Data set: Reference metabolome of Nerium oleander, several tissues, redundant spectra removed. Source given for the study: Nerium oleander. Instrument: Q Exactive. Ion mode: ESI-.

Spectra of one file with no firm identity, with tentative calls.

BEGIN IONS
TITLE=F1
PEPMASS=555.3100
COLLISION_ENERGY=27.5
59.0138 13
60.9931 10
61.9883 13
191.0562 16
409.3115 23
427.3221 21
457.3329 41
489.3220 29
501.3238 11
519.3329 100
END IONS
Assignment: Losses from the precursor: HCl to 519.3329, H3PO4 to 457.3329. By mass alone: 59.0138 C2H3O2-.

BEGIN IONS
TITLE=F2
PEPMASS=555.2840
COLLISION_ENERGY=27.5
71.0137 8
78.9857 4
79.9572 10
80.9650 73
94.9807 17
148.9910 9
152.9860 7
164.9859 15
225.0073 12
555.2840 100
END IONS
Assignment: A weak lead: SQMG 16:0, C25H48O11S, [M-H]-.
Peak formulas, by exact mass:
  555.2840 C25H47O11S- (precursor)
  225.0073 C6H9O7S-
  164.9859 C4H5O5S-
  152.9860 C3H5O5S-
  148.9910 C4H5O4S-
  94.9807 CH3O3S-
  80.9650 HO3S-
  78.9857 CH3O2S-
  71.0137 C3H3O2-

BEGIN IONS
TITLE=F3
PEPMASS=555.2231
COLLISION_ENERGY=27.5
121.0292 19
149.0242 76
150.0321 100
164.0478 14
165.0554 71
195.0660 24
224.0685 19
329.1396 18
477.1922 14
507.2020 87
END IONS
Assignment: Tentatively COc1cc(C(O)C(CO)Oc2ccc(C3Oc4c(OC)cc(CCCO)cc4C3CO)cc2OC)ccc1O or a related isomer (C30H36O10, [M-H]-).
Structure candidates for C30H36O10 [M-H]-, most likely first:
  COc1cc(C(O)C(CO)Oc2ccc(C3Oc4c(OC)cc(CCCO)cc4C3CO)cc2OC)ccc1O: 33%
  COc1cc(CC2COC(c3ccc(OC(CO)C(O)c4ccc(O)c(OC)c4)c(OC)c3)C2CO)ccc1O: 9%
  COc1cc(C(O)C(CO)Oc2ccc(C3c4cc(O)c(OC)cc4CC(CO)C3CO)cc2OC)ccc1O: 4%
  not listed: 54%
Peak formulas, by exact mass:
  507.2020 C29H31O8-
  477.1922 C28H29O7-
  329.1396 C19H21O5-
  224.0685 C11H12O5-•
  195.0660 C10H11O4-
  165.0554 C9H9O3-
  164.0478 C9H8O3-•
  150.0321 C8H6O3-•
  149.0242 C8H5O3-
  121.0292 C7H5O2-

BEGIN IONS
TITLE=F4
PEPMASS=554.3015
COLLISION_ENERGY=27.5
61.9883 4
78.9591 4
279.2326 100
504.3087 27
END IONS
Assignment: Likely the lipid LPC 18:2 (C26H50NO7P, [M+Cl]-).
Peak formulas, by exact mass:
  279.2326 C18H31O2-

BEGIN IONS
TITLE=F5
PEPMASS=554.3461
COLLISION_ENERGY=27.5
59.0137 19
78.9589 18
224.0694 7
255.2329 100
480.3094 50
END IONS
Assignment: Likely the lipid LPC 16:0 (C24H50NO7P, [M+CH3COO]-).
Peak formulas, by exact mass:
  480.3094 C23H47NO7P-
  255.2329 C16H31O2-
  224.0694 C7H15NO5P-
  78.9589 O3P-
  59.0137 C2H3O2-

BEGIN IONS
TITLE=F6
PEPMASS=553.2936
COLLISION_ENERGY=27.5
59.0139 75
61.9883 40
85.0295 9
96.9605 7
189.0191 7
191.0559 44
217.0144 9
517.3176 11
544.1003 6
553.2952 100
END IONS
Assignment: Losses from the precursor: HCl to 517.3176. By mass alone: 85.0295 C4H5O2-, 59.0139 C2H3O2-. Ranked ion formulas (unconfirmed): C28H45N2O7S- (score 0.43, explains 81%).

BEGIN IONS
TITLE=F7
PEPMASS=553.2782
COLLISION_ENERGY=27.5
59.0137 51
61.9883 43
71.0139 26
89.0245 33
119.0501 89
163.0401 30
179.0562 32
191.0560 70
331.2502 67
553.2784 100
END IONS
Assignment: By mass alone: 89.0245 C3H5O3-, 71.0139 C3H3O2-, 59.0137 C2H3O2-. Possible markers: 89.0245 (lactate).

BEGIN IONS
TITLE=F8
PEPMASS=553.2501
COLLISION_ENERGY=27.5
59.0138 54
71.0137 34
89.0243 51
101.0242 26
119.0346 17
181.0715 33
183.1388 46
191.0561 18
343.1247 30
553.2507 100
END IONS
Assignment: Likely formula C24H42O14 ([M-H]-, ion C24H41O14-).
Peak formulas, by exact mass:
  553.2507 C24H41O14- (precursor)
  343.1247 C12H23O11-
  191.0561 C7H11O6-
  183.1388 C11H19O2-
  181.0715 C6H13O6-
  119.0346 C4H7O4-
  101.0242 C4H5O3-
  89.0243 C3H5O3-
  71.0137 C3H3O2-
  59.0138 C2H3O2-

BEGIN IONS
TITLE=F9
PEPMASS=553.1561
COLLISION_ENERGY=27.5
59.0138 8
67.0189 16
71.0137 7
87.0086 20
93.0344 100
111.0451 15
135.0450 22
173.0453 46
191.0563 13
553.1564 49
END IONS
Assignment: Ranked ion formulas (unconfirmed): C25H29O14- (score 0.76, explains 100%); C26H33O9S2- (score 0.10, explains 100%). Top candidate: [M-H]- of C25H30O14. If C25H29O14-: assigned ions: 191.0563 C7H11O6-, 173.0453 C7H9O5-, 135.0450 C8H7O2-, 111.0451 C6H7O2-, 93.0344 C6H5O-, 87.0086 C3H3O3-, 71.0137 C3H3O2-, 67.0189 C4H3O-, 59.0138 C2H3O2-. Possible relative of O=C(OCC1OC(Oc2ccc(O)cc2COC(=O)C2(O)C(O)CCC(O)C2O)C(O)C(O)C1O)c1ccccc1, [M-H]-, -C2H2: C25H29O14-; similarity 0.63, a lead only.

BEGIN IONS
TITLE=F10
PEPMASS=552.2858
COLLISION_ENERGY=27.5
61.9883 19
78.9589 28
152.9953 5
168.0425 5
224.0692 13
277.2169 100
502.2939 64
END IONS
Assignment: Tentative composition C26H48ClNO7P-.
Peak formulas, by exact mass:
  277.2169 C18H29O2-

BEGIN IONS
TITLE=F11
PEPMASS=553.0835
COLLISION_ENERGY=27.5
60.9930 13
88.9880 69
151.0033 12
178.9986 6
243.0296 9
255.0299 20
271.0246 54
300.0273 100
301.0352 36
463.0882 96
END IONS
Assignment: Likely formula C23H22O16 ([M-H]-, ion C23H21O16-).
Peak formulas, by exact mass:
  463.0882 C21H19O12-
  301.0352 C15H9O7-
  300.0273 C15H8O7-•
  243.0296 C13H7O5-
  88.9880 C2HO4-
  60.9930 CHO3-

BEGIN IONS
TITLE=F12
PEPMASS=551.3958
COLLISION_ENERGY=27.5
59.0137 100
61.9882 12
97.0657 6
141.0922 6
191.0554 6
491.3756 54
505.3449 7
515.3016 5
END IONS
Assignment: Losses from the precursor: C2H4O2 to 491.3756. By mass alone: 141.0922 C8H13O2-, 97.0657 C6H9O-, 59.0137 C2H3O2-.

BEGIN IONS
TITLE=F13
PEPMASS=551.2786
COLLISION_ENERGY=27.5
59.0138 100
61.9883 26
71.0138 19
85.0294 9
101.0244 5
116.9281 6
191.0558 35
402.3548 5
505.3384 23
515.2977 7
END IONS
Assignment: By mass alone: 85.0294 C4H5O2-, 71.0138 C3H3O2-, 59.0138 C2H3O2-. Ranked ion formulas (unconfirmed): C28H43N2O7S- (score 0.27, explains 63%).

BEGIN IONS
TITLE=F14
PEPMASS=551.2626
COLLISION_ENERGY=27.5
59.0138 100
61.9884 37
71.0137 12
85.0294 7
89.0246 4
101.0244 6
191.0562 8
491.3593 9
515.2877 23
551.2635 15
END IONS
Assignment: Losses from the precursor: HCl to 515.2877. By mass alone: 101.0244 C4H5O3-, 85.0294 C4H5O2-, 71.0137 C3H3O2-, 59.0138 C2H3O2-.

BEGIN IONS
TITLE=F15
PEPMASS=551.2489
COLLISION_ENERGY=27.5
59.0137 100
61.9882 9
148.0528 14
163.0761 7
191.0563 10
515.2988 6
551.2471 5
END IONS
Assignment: Tentative composition C28H39O11-.
Peak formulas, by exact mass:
  551.2471 C28H39O11- (precursor)
  191.0563 C7H11O6-
  163.0761 C10H11O2-
  148.0528 C9H8O2-•
  59.0137 C2H3O2-
